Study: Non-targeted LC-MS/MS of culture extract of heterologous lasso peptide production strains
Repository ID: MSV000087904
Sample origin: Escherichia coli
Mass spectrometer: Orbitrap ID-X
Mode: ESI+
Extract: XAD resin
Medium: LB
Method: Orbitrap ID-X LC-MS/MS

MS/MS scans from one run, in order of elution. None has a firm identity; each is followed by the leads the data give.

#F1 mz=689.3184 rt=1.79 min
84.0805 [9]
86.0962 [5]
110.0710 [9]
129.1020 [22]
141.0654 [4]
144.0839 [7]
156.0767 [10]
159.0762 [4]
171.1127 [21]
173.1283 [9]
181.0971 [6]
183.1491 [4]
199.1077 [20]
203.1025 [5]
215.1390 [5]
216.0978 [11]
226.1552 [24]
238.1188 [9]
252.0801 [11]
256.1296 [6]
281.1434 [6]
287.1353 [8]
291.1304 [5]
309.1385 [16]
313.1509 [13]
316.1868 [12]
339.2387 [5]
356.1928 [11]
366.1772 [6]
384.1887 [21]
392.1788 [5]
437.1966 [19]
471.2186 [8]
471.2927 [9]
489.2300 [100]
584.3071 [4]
Formula candidates: C38H49N4O4S2+ (100% of fragment height). Small ions: 173.1283 C8H17N2O2+, 171.1127 C8H15N2O2+, 156.0767 C6H10N3O2+, 129.1020 C6H13N2O+, 110.0710 C5H8N3+, 86.0962 C5H12N+, 84.0805 C5H10N+.

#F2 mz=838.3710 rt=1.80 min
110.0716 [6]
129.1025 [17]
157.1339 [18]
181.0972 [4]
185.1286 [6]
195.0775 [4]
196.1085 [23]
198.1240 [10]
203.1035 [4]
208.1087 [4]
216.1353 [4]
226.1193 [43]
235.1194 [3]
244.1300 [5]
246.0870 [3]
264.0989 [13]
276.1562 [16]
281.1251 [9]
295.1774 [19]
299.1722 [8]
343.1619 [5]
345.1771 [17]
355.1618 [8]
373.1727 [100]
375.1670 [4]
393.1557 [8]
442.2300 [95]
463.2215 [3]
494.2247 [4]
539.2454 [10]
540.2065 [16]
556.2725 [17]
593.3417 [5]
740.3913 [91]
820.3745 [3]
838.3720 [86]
Precursor loses H3PO4 to 740.3913. Small ions: 157.1339 C8H17N2O+, 129.1025 C6H13N2O+, 110.0716 C5H8N3+.

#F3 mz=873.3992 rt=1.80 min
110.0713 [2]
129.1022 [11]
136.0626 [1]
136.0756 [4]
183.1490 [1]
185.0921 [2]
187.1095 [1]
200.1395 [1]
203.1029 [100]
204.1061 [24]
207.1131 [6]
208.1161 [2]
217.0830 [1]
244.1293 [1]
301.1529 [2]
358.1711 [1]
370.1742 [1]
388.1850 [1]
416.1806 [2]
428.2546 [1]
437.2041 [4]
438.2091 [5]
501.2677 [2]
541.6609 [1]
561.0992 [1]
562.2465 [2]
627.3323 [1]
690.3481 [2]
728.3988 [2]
C40H57N8O14+; most likely C20H28N4O7 as [2M+H]+. No structure assigned. This ion alone may not settle the call.
Peaks:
- m/z 207.1131 C11H15N2O2+
- m/z 203.1029 C8H15N2O4+
- m/z 136.0756 C8H10NO+
- m/z 129.1022 C6H13N2O+

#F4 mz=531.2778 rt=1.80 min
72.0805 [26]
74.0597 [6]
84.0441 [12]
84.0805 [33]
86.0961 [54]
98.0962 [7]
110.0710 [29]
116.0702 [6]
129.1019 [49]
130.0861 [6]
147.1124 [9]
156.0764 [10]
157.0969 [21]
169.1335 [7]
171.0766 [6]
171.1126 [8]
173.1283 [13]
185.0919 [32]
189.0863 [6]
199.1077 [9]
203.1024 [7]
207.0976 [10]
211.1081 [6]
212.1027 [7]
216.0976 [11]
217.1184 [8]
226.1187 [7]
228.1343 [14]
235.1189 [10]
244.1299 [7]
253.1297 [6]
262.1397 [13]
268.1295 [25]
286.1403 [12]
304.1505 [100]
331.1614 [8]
Ion formula probably C22H39N6O9+.
Peaks:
- m/z 331.1614 C13H23N4O6+
- m/z 304.1505 C12H22N3O6+
- m/z 286.1403 C12H20N3O5+
- m/z 268.1295 C12H18N3O4+
- m/z 262.1397 C10H20N3O5+
- m/z 253.1297 C11H17N4O3+
- m/z 244.1299 C10H18N3O4+
- m/z 235.1189 C11H15N4O2+
- m/z 228.1343 C10H18N3O3+
- m/z 226.1187 C10H16N3O3+
- m/z 217.1184 C9H17N2O4+
- m/z 216.0976 C8H14N3O4+
- m/z 212.1027 C9H14N3O3+
- m/z 211.1081 C10H15N2O3+
- m/z 207.0976 C7H15N2O5+
- m/z 203.1024 C8H15N2O4+
- m/z 199.1077 C9H15N2O3+
- m/z 189.0863 C7H13N2O4+
- m/z 185.0919 C8H13N2O3+
- m/z 173.1283 C8H17N2O2+
- m/z 171.1126 C8H15N2O2+
- m/z 171.0766 C7H11N2O3+
- m/z 169.1335 C9H17N2O+
- m/z 157.0969 C7H13N2O2+
- m/z 156.0764 C6H10N3O2+
- m/z 147.1124 C6H15N2O2+
- m/z 130.0861 C6H12NO2+
- m/z 129.1019 C6H13N2O+
- m/z 116.0702 C5H10NO2+
- m/z 110.0710 C5H8N3+
- m/z 98.0962 C6H12N+
- m/z 86.0961 C5H12N+
- m/z 84.0805 C5H10N+
- m/z 84.0441 C4H6NO+
- m/z 74.0597 C3H8NO+
- m/z 72.0805 C4H10N+

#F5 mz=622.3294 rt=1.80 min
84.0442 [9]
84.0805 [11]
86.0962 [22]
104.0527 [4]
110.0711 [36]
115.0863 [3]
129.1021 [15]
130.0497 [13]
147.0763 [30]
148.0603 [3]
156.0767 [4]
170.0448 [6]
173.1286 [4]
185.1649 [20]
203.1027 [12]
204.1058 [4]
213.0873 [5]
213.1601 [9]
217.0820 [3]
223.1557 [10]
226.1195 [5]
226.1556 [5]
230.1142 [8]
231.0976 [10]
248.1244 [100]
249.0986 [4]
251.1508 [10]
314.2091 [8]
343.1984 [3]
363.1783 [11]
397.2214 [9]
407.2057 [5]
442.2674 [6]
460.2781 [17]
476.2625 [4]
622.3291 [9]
Small ions: 147.0763 C5H11N2O3+, 130.0497 C5H8NO3+, 129.1021 C6H13N2O+, 110.0711 C5H8N3+, 86.0962 C5H12N+, 84.0805 C5H10N+, 84.0442 C4H6NO+.

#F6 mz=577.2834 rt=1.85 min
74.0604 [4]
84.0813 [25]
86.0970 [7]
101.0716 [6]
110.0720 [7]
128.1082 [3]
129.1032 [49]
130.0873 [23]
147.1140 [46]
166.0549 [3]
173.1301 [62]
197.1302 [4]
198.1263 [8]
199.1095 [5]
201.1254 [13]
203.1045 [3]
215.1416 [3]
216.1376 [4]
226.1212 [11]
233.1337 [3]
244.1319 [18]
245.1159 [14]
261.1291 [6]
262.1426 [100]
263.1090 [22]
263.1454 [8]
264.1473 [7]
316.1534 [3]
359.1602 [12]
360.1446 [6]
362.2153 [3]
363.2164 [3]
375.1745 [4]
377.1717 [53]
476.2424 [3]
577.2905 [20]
C23H41N6O11+; most likely C23H40N6O11 as [M+H]+. No structure assigned.

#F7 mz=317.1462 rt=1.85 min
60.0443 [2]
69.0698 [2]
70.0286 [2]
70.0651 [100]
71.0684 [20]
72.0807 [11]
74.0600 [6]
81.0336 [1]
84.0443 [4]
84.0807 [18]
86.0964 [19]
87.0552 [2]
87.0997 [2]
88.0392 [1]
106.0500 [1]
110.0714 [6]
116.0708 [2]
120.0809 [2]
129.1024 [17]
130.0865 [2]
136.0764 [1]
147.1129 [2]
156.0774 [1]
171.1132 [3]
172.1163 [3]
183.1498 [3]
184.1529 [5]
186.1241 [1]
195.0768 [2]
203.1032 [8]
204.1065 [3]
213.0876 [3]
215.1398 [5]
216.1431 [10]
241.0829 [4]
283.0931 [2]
Formula candidates: C12H21N4O6+ (78% of fragment height). Small ions: 129.1024 C6H13N2O+, 110.0714 C5H8N3+, 86.0964 C5H12N+, 84.0807 C5H10N+, 74.0600 C3H8NO+, 72.0807 C4H10N+, 70.0651 C4H8N+.

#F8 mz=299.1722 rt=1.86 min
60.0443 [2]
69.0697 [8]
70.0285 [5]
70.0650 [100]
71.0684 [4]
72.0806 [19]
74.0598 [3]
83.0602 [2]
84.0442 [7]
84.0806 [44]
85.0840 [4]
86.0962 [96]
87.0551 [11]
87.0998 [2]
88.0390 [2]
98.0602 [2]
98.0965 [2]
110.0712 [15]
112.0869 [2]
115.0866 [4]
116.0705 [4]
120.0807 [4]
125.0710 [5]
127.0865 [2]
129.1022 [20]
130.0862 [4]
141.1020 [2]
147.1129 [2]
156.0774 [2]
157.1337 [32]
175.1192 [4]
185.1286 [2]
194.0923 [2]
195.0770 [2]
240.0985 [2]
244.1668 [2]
Ion formula probably C13H23N4O4+. This ion alone may not settle the call.
Peaks:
- m/z 157.1337 C8H17N2O+ (loss of C5H6N2O3)
- m/z 129.1022 C6H13N2O+ (loss of C7H10N2O3)
- m/z 125.0710 C6H9N2O+ (loss of C7H14N2O3)
- m/z 116.0705 C5H10NO2+ (loss of C8H13N3O2)
- m/z 110.0712 C5H8N3+ (loss of C8H15NO4)
- m/z 87.0551 C3H7N2O+
- m/z 86.0962 C5H12N+
- m/z 84.0806 C5H10N+
- m/z 84.0442 C4H6NO+
- m/z 72.0806 C4H10N+
- m/z 70.0650 C4H8N+
- m/z 70.0285 C3H4NO+
- m/z 69.0697 C5H9+

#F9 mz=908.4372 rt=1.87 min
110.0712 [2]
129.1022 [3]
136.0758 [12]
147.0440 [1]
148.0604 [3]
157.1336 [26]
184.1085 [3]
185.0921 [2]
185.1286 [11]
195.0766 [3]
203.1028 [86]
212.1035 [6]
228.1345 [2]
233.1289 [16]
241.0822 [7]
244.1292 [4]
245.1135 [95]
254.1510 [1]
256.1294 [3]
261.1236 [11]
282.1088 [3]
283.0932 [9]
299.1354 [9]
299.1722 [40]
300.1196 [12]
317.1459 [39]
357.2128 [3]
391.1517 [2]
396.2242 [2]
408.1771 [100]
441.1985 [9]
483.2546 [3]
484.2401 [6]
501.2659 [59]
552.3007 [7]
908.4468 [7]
Small ions: 157.1336 C8H17N2O+, 136.0758 C8H10NO+.

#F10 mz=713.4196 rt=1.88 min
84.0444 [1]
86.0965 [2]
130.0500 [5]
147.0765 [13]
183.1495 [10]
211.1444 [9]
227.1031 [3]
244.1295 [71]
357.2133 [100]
Ion formula probably C32H57N8O10+. This ion alone may not settle the call.
Peaks:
- m/z 211.1444 C11H19N2O2+
- m/z 183.1495 C10H19N2O+
- m/z 147.0765 C5H11N2O3+
- m/z 130.0500 C5H8NO3+

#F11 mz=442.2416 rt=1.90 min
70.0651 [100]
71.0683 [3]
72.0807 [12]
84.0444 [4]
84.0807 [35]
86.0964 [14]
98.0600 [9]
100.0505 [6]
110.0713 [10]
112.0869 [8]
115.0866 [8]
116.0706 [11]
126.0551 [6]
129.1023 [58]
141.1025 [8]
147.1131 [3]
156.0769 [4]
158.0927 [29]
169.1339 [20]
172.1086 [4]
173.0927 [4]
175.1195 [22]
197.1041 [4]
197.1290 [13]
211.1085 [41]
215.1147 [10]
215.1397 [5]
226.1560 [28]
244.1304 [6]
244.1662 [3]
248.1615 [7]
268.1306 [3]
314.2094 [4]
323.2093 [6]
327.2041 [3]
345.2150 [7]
C18H32N7O6+; most likely C18H31N7O6 as [M+H]+. No structure assigned. A better scan would help confirm this.
Peaks:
- m/z 215.1397 C10H19N2O3+
- m/z 215.1147 C8H15N4O3+
- m/z 211.1085 C10H15N2O3+
- m/z 197.1290 C10H17N2O2+
- m/z 175.1195 C6H15N4O2+
- m/z 172.1086 C7H14N3O2+
- m/z 169.1339 C9H17N2O+
- m/z 158.0927 C6H12N3O2+
- m/z 141.1025 C7H13N2O+
- m/z 129.1023 C6H13N2O+
- m/z 126.0551 C6H8NO2+
- m/z 116.0706 C5H10NO2+
- m/z 115.0866 C5H11N2O+
- m/z 112.0869 C5H10N3+
- m/z 110.0713 C5H8N3+
- m/z 100.0505 C3H6N3O+
- m/z 98.0600 C5H8NO+
- m/z 86.0964 C5H12N+
- m/z 84.0807 C5H10N+
- m/z 84.0444 C4H6NO+
- m/z 72.0807 C4H10N+
- m/z 70.0651 C4H8N+

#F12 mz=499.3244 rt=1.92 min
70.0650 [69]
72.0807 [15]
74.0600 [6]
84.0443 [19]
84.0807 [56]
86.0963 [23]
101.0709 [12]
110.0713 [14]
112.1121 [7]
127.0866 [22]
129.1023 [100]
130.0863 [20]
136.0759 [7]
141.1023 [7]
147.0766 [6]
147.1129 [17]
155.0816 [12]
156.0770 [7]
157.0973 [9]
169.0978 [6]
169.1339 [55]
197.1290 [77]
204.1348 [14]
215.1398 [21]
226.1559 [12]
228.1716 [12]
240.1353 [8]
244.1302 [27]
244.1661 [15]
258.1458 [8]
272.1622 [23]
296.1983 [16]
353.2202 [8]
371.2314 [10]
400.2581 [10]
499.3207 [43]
Ion formula probably C23H43N6O6+.
Peaks:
- m/z 499.3207 C23H43N6O6+ precursor
- m/z 296.1983 C17H28O4+•
- m/z 258.1458 C11H20N3O4+
- m/z 244.1661 C11H22N3O3+
- m/z 215.1398 C10H19N2O3+
- m/z 204.1348 C8H18N3O3+
- m/z 197.1290 C10H17N2O2+
- m/z 169.1339 C9H17N2O+
- m/z 169.0978 C8H13N2O2+
- m/z 157.0973 C7H13N2O2+
- m/z 156.0770 C6H10N3O2+
- m/z 155.0816 C7H11N2O2+
- m/z 147.1129 C6H15N2O2+
- m/z 147.0766 C5H11N2O3+
- m/z 141.1023 C7H13N2O+
- m/z 136.0759 C8H10NO+
- m/z 130.0863 C6H12NO2+
- m/z 129.1023 C6H13N2O+
- m/z 127.0866 C6H11N2O+
- m/z 112.1121 C7H14N+
- m/z 110.0713 C5H8N3+
- m/z 101.0709 C4H9N2O+
- m/z 86.0963 C5H12N+
- m/z 84.0807 C5H10N+
- m/z 84.0443 C4H6NO+
- m/z 74.0600 C3H8NO+
- m/z 72.0807 C4H10N+
- m/z 70.0650 C4H8N+

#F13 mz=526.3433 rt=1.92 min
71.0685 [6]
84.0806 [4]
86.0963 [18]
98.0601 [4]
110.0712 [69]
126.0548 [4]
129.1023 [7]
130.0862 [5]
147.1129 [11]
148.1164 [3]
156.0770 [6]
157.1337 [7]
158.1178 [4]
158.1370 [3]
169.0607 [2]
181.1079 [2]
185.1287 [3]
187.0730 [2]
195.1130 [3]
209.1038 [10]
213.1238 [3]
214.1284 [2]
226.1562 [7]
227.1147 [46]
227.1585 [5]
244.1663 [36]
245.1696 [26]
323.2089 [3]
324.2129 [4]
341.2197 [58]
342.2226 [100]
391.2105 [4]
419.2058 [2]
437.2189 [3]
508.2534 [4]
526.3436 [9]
C25H45N6O6+; most likely C25H44N6O6 as [M+H]+. No structure assigned. Class: Polypeptides. The selected precursor is its M+1 isotope peak.

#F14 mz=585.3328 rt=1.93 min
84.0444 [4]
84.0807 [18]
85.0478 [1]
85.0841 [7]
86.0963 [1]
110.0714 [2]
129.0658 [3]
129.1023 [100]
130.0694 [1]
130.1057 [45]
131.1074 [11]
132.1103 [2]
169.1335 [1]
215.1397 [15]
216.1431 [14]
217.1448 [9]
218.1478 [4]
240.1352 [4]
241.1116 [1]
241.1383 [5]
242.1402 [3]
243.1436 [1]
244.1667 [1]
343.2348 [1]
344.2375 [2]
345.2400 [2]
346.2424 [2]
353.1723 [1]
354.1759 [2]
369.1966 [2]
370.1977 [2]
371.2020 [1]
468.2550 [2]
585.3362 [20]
Small ions: 129.1023 C6H13N2O+, 84.0807 C5H10N+.

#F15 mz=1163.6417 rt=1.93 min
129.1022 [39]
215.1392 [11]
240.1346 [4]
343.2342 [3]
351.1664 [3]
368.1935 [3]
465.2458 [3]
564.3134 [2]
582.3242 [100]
Ion formula probably C52H87N14O16+. This ion alone may not settle the call. Some main peaks are unassigned, so the spectrum may be mixed.

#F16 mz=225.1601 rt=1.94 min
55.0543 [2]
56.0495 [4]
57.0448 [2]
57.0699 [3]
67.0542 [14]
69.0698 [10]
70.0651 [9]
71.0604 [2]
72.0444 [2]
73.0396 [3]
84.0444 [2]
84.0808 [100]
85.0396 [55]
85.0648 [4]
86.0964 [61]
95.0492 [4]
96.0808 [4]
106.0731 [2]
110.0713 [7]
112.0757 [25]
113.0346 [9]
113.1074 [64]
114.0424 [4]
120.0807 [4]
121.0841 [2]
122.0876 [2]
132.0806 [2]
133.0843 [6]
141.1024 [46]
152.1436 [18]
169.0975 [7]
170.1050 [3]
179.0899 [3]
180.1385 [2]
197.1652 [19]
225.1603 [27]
C12H21N2O2+; most likely C12H20N2O2 as [M+H]+. No structure assigned.
Peaks:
- m/z 225.1603 C12H21N2O2+ precursor
- m/z 197.1652 C11H21N2O+ (loss of CO)
- m/z 169.0975 C8H13N2O2+ (loss of C4H8)
- m/z 152.1436 C10H18N+ (loss of C2H3NO2)
- m/z 141.1024 C7H13N2O+ (loss of C5H8O)
- m/z 113.1074 C6H13N2+ (loss of C6H8O2)
- m/z 113.0346 C4H5N2O2+ (loss of C8H16)
- m/z 112.0757 C6H10NO+ (loss of C6H11NO)
- m/z 96.0808 C6H10N+ (loss of C6H11NO2)
- m/z 95.0492 C6H7O+ (loss of C6H14N2O)
- m/z 86.0964 C5H12N+ (loss of C7H9NO2)
- m/z 85.0648 C5H9O+ (loss of C7H12N2O)
- m/z 85.0396 C3H5N2O+ (loss of C9H16O)
- m/z 84.0808 C5H10N+ (loss of C7H11NO2)
- m/z 70.0651 C4H8N+ (loss of C8H13NO2)
- m/z 69.0698 C5H9+ (loss of C7H12N2O2)
- m/z 67.0542 C5H7+ (loss of C7H14N2O2)
